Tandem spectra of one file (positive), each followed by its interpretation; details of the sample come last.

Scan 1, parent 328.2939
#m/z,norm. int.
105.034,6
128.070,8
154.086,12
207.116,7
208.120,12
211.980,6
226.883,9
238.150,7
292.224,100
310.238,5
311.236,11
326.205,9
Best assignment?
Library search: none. No confident formula. By mass alone: 128.070 C6H10NO2+. It comes off at 11.4 min.

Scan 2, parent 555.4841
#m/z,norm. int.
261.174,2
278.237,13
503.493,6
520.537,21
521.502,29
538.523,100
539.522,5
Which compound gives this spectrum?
Best ion formula, uncertain: C36H63N2O2+. A better scan would help confirm this. Some main peaks are unassigned, so the spectrum may be mixed. It comes off at 11.5 min.

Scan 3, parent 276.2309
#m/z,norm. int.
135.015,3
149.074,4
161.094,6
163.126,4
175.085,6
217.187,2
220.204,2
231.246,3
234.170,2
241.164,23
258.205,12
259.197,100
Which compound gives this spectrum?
The ion is C18H30NO+. A better scan would help confirm this. Some main peaks are unassigned, so the spectrum may be mixed. It comes off at 11.6 min.

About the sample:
Organism: Homo sapiens
Mass spectrometer: LTQ Orbitrap Velos
This injection: time: 18 hours; material: Calu-3 2B4 cells; method: lipidomics, positive mode; treatment: icMERS-CoV infection
Data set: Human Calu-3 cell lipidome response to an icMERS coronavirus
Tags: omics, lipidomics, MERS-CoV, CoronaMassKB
